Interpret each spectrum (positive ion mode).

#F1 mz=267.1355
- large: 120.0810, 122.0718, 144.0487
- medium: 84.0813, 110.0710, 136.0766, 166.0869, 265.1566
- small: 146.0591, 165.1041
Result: Best ion formula, uncertain: C13H19N2O4+. Eluted at 53 s.

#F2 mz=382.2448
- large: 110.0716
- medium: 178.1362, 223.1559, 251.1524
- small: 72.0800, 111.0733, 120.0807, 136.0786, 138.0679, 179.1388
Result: Tentatively CCC(C)C(NC(=O)C(NC(=O)C(N)Cc1cnc[nH]1)C(C)CC)C(=O)O or a related isomer (C18H31N5O4, [M+H]+). (p = 0.52). Eluted at 109 s.
Assigned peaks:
  72.0800: C4H10N+
  110.0716: C5H8N3+
  120.0807: C8H10N+
  178.1362: C12H18O+•
  223.1559: C11H19N4O+
  251.1524: C14H21NO3+•
Ranked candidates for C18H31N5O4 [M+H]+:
  0.16 CC(C)CC(NC(=O)C(CC(C)C)NC(=O)C(N)Cc1cnc[nH]1)C(=O)O
  0.08 CCC(C)C(NC(=O)C(CC(C)C)NC(=O)C(N)Cc1cnc[nH]1)C(=O)O
  0.08 CCC(C)C(NC(=O)C(NC(=O)C(N)Cc1cnc[nH]1)C(C)CC)C(=O)O
  0.06 CCC(C)C(NC(=O)C(N)Cc1cnc[nH]1)C(=O)NC(CC(C)C)C(=O)O
  0.62 something else

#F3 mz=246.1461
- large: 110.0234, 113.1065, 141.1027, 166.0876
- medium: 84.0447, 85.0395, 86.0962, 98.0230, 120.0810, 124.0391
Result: Tentatively Asn-Leu, CC(C)CC(NC(=O)C(N)CC(N)=O)C(=O)O or a related isomer (C10H19N3O4, [M+H]+). Likely class: Carboxylic acids and derivatives. (p = 0.62). Eluted at 30 s.
Assigned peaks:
  84.0447: C4H6NO+
  85.0395: C3H5N2O+
  86.0962: C5H12N+
  98.0230: C4H4NO2+
  110.0234: C5H4NO2+
  113.1065: C6H13N2+
  120.0810: C8H10N+
  124.0391: C6H6NO2+
  141.1027: C7H13N2O+
Ranked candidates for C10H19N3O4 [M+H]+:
  0.62 Asn-Leu, CC(C)CC(NC(=O)C(N)CC(N)=O)C(=O)O
  0.04 Asparaginyl-Isoleucine, CCC(C)C(NC(=O)C(N)CC(N)=O)C(=O)O
  0.34 something else

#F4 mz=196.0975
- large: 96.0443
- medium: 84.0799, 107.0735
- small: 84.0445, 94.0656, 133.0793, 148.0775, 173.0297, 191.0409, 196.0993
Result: Likely formula C10H13NO3 ([M+H]+, ion C10H14NO3+). (p = 0.80). Eluted at 23 s.
Assigned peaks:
  84.0445: C4H6NO+
  94.0656: C6H8N+
  96.0443: C5H6NO+
  107.0735: C7H9N+•
  196.0993: C10H14NO3+ precursor

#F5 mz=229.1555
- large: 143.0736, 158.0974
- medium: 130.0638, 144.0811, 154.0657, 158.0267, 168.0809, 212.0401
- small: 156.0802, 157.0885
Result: Best ion formula, uncertain: C11H21N2O3+. Possibly formed in the source. (p = 0.69). Eluted at 114 s.
Assigned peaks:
  143.0736: C10H9N+•
  144.0811: C10H10N+ (loss of CH11NO3)
  157.0885: C11H11N+•
  158.0974: C11H12N+ (loss of H9NO3)

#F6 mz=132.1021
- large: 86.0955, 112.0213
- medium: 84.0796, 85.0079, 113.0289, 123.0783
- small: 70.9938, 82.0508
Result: Composition C6H14NO2+; not identified further. This scan alone may not settle the call. Much of the strong signal is not assigned to this ion. Eluted at 19 s.

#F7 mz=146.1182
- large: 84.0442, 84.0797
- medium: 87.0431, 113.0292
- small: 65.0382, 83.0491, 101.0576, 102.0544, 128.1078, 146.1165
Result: Composition C7H16NO2+; not identified further. Eluted at 20 s.

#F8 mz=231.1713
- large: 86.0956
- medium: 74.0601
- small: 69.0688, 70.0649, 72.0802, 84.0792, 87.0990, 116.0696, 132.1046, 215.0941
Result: Tentatively H-Ile-Val-OH, CCC(C)C(N)C(=O)NC(C(=O)O)C(C)C or a related isomer (C11H22N2O3, [M+H]+). (p = 0.56). Eluted at 39 s.
Assigned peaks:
  70.0649: C4H8N+
  72.0802: C4H10N+
  74.0601: C3H8NO+
  86.0956: C5H12N+
Ranked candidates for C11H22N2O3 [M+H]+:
  0.11 H-Ile-Val-OH, CCC(C)C(N)C(=O)NC(C(=O)O)C(C)C
  0.09 Leucylvaline, CC(C)CC(N)C(=O)NC(C(=O)O)C(C)C
  0.80 something else

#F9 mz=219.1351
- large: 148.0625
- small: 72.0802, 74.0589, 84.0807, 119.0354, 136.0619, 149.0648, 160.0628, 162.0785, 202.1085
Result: Composition C9H19N2O4+; not identified further. This scan alone may not settle the call. Eluted at 22 s.

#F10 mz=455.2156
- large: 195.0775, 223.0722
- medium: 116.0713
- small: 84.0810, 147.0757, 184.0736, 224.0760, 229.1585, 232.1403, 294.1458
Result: Fragments with one fitting formula: 147.0757 C5H11N2O3+, 116.0713 C5H10NO2+, 84.0810 C5H10N+. Eluted at 75 s.

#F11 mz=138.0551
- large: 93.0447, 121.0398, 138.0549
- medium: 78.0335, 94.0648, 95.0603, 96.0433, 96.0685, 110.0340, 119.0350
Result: Best ion formula, uncertain: C7H8NO2+. Much of the strong signal is not assigned to this ion. Eluted at 17 s.

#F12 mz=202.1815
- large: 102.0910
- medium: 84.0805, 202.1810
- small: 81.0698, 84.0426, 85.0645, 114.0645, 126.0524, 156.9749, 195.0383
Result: Likely formula C11H23NO2 ([M+H]+, ion C11H24NO2+). (p = 0.80). Eluted at 17 s.
Assigned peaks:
  81.0698: C6H9+
  84.0805: C5H10N+
  85.0645: C5H9O+
  102.0910: C5H12NO+
  202.1810: C11H24NO2+ precursor
Ranked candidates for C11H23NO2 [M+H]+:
  0.32 4-Hydroxy-1-(2-hydroxyethyl)-2,2,6,6-tetramethylpiperidine, CC1(C)CC(O)CC(C)(C)N1CCO
  0.06 1-(1-hydroxyethyl)-2,2,6,6-tetramethylpiperidin-4-ol, CC(O)N1C(C)(C)CC(O)CC1(C)C
  0.62 something else

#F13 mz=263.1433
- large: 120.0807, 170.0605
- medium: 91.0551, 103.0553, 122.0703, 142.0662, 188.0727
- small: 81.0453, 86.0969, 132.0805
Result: Fragments with one fitting formula: 103.0553 C8H7+, 91.0551 C7H7+, 86.0969 C5H12N+. Eluted at 109 s.

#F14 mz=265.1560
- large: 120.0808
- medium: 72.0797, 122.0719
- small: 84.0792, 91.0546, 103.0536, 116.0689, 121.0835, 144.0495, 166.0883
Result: Likely formula C14H20N2O3 ([M+H]+, ion C14H21N2O3+). This scan alone may not settle the call. (p = 0.85). Eluted at 116 s.
Assigned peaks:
  91.0546: C7H7+
  103.0536: C8H7+
  120.0808: C8H10N+
  122.0719: C8H10O+•
Ranked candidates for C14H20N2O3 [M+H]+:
  0.07 CC(C)NCC(=O)NC(Cc1ccccc1)C(=O)O
  0.04 Valylphenylalanine, CC(C)C(N)C(=O)NC(Cc1ccccc1)C(=O)O
  0.89 something else

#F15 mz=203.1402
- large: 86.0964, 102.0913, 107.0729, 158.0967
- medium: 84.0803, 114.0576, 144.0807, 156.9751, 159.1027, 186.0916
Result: Best ion formula, uncertain: C9H19N2O3+. (p = 0.79). Eluted at 23 s.
Assigned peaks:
  84.0803: C5H10N+
  86.0964: C5H12N+
  102.0913: C5H12NO+
  107.0729: C7H9N+•

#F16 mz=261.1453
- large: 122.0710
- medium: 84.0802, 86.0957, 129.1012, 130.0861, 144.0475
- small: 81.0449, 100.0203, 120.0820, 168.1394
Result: Best ion formula, uncertain: C11H21N2O5+. Eluted at 25 s.

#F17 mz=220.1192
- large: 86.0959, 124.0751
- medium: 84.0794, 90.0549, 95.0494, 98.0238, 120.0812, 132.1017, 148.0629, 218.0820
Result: [M+H]+ of C9H17NO5; best candidate, uncertain: pantothenic acid, CC(C)(CO)C(O)C(=O)NCCC(=O)O. (p = 0.56). Eluted at 34 s.
Assigned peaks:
  86.0959: C5H12N+
  90.0549: C3H8NO2+
  95.0494: C6H7O+
  98.0238: C4H4NO2+
  120.0812: C8H10N+
  124.0751: C7H10NO+ (loss of C2H8O4)
  132.1017: C6H14NO2+ (loss of C3H4O3)
Ranked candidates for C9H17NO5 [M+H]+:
  0.56 pantothenic acid, CC(C)(CO)C(O)C(=O)NCCC(=O)O
  0.44 something else

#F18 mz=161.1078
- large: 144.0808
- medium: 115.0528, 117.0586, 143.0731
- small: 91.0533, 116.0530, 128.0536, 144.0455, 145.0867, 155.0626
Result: Likely Tryptamine, NCCc1c[nH]c2ccccc12 (C10H12N2, [M+H]+). Likely class: Indoles and derivatives. (p = 0.81). Eluted at 68 s.
Assigned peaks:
  143.0731: C10H9N+•
  144.0808: C10H10N+ (loss of NH3)
Ranked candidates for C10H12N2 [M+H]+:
  0.81 Tryptamine, NCCc1c[nH]c2ccccc12
  0.19 something else

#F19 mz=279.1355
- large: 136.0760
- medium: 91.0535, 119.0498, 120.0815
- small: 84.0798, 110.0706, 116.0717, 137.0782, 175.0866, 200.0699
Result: [M+H]+ of C14H18N2O4; probably tyrosyl-proline, NC(Cc1ccc(O)cc1)C(=O)N1CCCC1C(=O)O or a near isomer. Likely class: Carboxylic acids and derivatives. (p = 0.90). Eluted at 42 s.
Assigned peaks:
  91.0535: C7H7+
  116.0717: C5H10NO2+
  119.0498: C8H7O+
  120.0815: C8H10N+
  136.0760: C8H10NO+
  175.0866: C10H11N2O+
  200.0699: C12H10NO2+ (loss of C2H9NO2)
Ranked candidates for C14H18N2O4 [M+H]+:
  0.90 tyrosyl-proline, NC(Cc1ccc(O)cc1)C(=O)N1CCCC1C(=O)O
  0.10 something else

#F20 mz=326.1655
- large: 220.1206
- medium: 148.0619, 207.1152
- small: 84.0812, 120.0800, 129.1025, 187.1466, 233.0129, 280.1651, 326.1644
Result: Fragments with one fitting formula: 84.0812 C5H10N+. Eluted at 113 s.

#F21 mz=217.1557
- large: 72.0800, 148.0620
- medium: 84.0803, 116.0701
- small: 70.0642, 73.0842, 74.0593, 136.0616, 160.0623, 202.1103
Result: Likely formula C10H20N2O3 ([M+H]+, ion C10H21N2O3+). This scan alone may not settle the call. (p = 0.90). Eluted at 24 s.
Assigned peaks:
  72.0800: C4H10N+
  74.0593: C3H8NO+
  84.0803: C5H10N+
  116.0701: C5H10NO2+

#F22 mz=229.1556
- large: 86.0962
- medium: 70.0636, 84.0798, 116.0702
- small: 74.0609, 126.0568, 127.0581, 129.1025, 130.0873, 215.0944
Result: Likely formula C11H20N2O3 ([M+H]+, ion C11H21N2O3+). Likely class: Carboxylic acids and derivatives. (p = 0.86). Eluted at 38 s.
Assigned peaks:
  74.0609: C3H8NO+
  86.0962: C5H12N+
  116.0702: C5H10NO2+
  129.1025: C6H13N2O+
  130.0873: C6H12NO2+ (loss of C5H9NO)

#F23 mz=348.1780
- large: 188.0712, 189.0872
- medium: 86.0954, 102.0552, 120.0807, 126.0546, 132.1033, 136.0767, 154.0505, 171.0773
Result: Likely formula C14H25N3O7 ([M+H]+, ion C14H26N3O7+). (p = 0.91). Eluted at 48 s.
Assigned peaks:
  102.0552: C4H8NO2+
  120.0807: C8H10N+
  126.0546: C6H8NO2+
  136.0767: C8H10NO+
  154.0505: C7H8NO3+
  171.0773: C7H11N2O3+
  188.0712: C11H10NO2+
  189.0872: C7H13N2O4+
Ranked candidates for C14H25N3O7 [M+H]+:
  0.15 Ser-Glu-Ile, CCC(C)C(NC(=O)C(CCC(=O)O)NC(=O)C(N)CO)C(=O)O
  0.07 Ser-Glu-Leu, CC(C)CC(NC(=O)C(CCC(=O)O)NC(=O)C(N)CO)C(=O)O
  0.78 something else

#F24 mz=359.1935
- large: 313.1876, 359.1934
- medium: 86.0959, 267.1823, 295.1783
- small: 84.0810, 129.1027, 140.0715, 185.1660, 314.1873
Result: Neutral losses: CH2O2 to 313.1876. Fragments with one fitting formula: 140.0715 C7H10NO2+, 129.1027 C6H13N2O+, 86.0959 C5H12N+, 84.0810 C5H10N+. Formula candidates: C15H27N4O6+ 0.25. Eluted at 57 s.

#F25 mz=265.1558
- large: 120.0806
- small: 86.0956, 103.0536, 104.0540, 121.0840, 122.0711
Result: Likely formula C14H20N2O3 ([M+H]+, ion C14H21N2O3+). Likely class: Carboxylic acids and derivatives. This scan alone may not settle the call. (p = 0.93). Eluted at 86 s.
Assigned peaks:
  103.0536: C8H7+
  120.0806: C8H10N+
Ranked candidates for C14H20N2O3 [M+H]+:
  0.16 Phenylalanylvaline, CC(C)C(NC(=O)C(N)Cc1ccccc1)C(=O)O
  0.04 Valylphenylalanine, CC(C)C(N)C(=O)NC(Cc1ccccc1)C(=O)O
  0.80 something else

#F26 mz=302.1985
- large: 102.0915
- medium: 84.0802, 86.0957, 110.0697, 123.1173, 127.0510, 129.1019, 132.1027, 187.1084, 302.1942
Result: Best ion formula, uncertain: C15H28NO5+. This scan alone may not settle the call. (p = 0.78). Eluted at 42 s.
Assigned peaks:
  84.0802: C5H10N+
  86.0957: C5H12N+
  102.0915: C5H12NO+
  123.1173: C9H15+
  132.1027: C6H14NO2+
  302.1942: C15H28NO5+ precursor
Ranked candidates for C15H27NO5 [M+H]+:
  0.10 CCON1C(C)(C)CC(OC(=O)CCC(=O)O)CC1(C)C
  0.04 CC1(C)CC(OC(=O)CCC(=O)O)CC(C)(C)N1CCO
  0.03 CC(CC=O)CN(C(=O)OC(C)(C)C)C(=O)OC(C)(C)C
  0.83 something else

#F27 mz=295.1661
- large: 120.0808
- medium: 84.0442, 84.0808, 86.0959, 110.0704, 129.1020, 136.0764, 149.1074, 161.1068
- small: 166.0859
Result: Likely formula C15H22N2O4 ([M+H]+, ion C15H23N2O4+). Likely class: Carboxylic acids and derivatives. (p = 0.82). Eluted at 53 s.
Assigned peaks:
  84.0442: C4H6NO+
  84.0808: C5H10N+
  86.0959: C5H12N+
  120.0808: C8H10N+
  129.1020: C6H13N2O+
  136.0764: C8H10NO+
  149.1074: C9H13N2+
  161.1068: C10H13N2+
  166.0859: C9H12NO2+
Ranked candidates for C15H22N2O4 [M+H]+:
  0.10 CC(C)C(NC(=O)C(O)C(N)Cc1ccccc1)C(=O)O
  0.06 CC(O)C(C)C(N)C(=O)NC(Cc1ccccc1)C(=O)O
  0.04 CC(C)(O)CC(N)C(=O)NC(Cc1ccccc1)C(=O)O (in silico)
  0.80 something else

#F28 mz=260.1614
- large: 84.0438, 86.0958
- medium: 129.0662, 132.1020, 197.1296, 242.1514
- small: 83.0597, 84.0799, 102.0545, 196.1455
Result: Tentatively Gln-Leu, CC(C)CC(NC(=O)C(N)CCC(N)=O)C(=O)O or a related isomer (C11H21N3O4, [M+H]+). Likely class: Carboxylic acids and derivatives. (p = 0.53). Eluted at 31 s.
Assigned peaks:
  83.0597: C4H7N2+
  84.0438: C4H6NO+
  84.0799: C5H10N+
  86.0958: C5H12N+
  102.0545: C4H8NO2+
  129.0662: C5H9N2O2+
  132.1020: C6H14NO2+
  196.1455: C10H18N3O+ (loss of CH2O2 + H2O)
  197.1296: C10H17N2O2+ (loss of CH5NO2)
  242.1514: C11H20N3O3+ (loss of H2O)
Ranked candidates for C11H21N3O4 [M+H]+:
  0.53 Gln-Leu, CC(C)CC(NC(=O)C(N)CCC(N)=O)C(=O)O
  0.05 Gln-Ile, CCC(C)C(NC(=O)C(N)CCC(N)=O)C(=O)O
  0.42 something else

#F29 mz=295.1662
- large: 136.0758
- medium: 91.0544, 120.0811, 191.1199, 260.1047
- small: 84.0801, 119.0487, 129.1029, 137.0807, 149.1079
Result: [M+H]+ of C15H22N2O4; probably H-Tyr-Leu-OH, CC(C)CC(NC(=O)C(N)Cc1ccc(O)cc1)C(=O)O or a near isomer. Likely class: Carboxylic acids and derivatives. (p = 0.78). Eluted at 90 s.
Assigned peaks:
  84.0801: C5H10N+
  91.0544: C7H7+
  119.0487: C8H7O+
  120.0811: C8H10N+
  129.1029: C6H13N2O+
  136.0758: C8H10NO+
  149.1079: C9H13N2+

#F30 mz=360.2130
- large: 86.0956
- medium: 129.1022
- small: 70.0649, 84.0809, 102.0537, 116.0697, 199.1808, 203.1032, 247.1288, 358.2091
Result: Best ion formula, uncertain: C16H30N3O6+. This scan alone may not settle the call. (p = 0.69). Eluted at 80 s.
Assigned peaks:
  70.0649: C4H8N+
  84.0809: C5H10N+
  86.0956: C5H12N+
  129.1022: C6H13N2O+
  199.1808: C11H23N2O+
  203.1032: C8H15N2O4+
  247.1288: C10H19N2O5+
Ranked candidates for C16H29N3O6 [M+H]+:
  0.09 Leu-Asp-Leu, CC(C)CC(N)C(=O)NC(CC(=O)O)C(=O)NC(CC(C)C)C(=O)O
  0.06 Ile-Leu-Asp, CCC(C)C(N)C(=O)NC(CC(C)C)C(=O)NC(CC(=O)O)C(=O)O
  0.06 Ile-Asp-Leu, CCC(C)C(N)C(=O)NC(CC(=O)O)C(=O)NC(CC(C)C)C(=O)O
  0.05 Leu-Leu-Asp, CC(C)CC(N)C(=O)NC(CC(C)C)C(=O)NC(CC(=O)O)C(=O)O
  0.05 Ile-Asp-Ile, CCC(C)C(N)C(=O)NC(CC(=O)O)C(=O)NC(C(=O)O)C(C)CC
  0.69 something else

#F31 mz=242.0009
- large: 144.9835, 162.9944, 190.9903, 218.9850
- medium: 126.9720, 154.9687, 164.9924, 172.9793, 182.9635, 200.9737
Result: Reads as inorganic or metal-containing ion. (p = 0.80). Eluted at 12 s.

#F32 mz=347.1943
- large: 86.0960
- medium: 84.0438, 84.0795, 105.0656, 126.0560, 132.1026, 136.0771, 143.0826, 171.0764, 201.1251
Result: Best ion formula, uncertain: C14H27N4O6+. The call may need more than this one scan. (p = 0.52). Eluted at 41 s.
Assigned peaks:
  84.0438: C4H6NO+
  86.0960: C5H12N+
  105.0656: C3H9N2O2+
  126.0560: C6H8NO2+
  132.1026: C6H14NO2+
  143.0826: C6H11N2O2+
  171.0764: C7H11N2O3+
  201.1251: C12H15N3+•

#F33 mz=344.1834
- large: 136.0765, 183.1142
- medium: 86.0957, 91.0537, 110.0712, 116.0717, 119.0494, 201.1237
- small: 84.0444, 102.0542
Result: Fragments with one fitting formula: 136.0765 C8H10NO+, 116.0717 C5H10NO2+, 110.0712 C5H8N3+, 102.0542 C4H8NO2+, 91.0537 C7H7+, 86.0957 C5H12N+, 84.0444 C4H6NO+. Formula candidates: C15H26N3O6+ 0.33. Eluted at 55 s.

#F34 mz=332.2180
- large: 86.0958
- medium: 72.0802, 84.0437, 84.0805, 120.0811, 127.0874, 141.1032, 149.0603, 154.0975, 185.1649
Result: Likely formula C15H29N3O5 ([M+H]+, ion C15H30N3O5+). This scan alone may not settle the call. (p = 0.83). Eluted at 45 s.
Assigned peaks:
  72.0802: C4H10N+
  84.0437: C4H6NO+
  84.0805: C5H10N+
  86.0958: C5H12N+
  120.0811: C8H10N+
  127.0874: C6H11N2O+
  141.1032: C7H13N2O+
  149.0603: C9H9O2+
  154.0975: C7H12N3O+
  185.1649: C10H21N2O+
Ranked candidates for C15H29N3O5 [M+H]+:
  0.05 Val-Ile-Thr, CCC(C)C(NC(=O)C(N)C(C)C)C(=O)NC(C(=O)O)C(C)O
  0.03 Val-Leu-Thr, CC(C)CC(NC(=O)C(N)C(C)C)C(=O)NC(C(=O)O)C(C)O
  0.03 Leu-Ser-Ile, CCC(C)C(NC(=O)C(CO)NC(=O)C(N)CC(C)C)C(=O)O
  0.03 Leu-Val-Thr, CC(C)CC(N)C(=O)NC(C(=O)NC(C(=O)O)C(C)O)C(C)C
  0.86 something else

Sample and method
Species: Homo sapiens
Instrument: maXis
Preparation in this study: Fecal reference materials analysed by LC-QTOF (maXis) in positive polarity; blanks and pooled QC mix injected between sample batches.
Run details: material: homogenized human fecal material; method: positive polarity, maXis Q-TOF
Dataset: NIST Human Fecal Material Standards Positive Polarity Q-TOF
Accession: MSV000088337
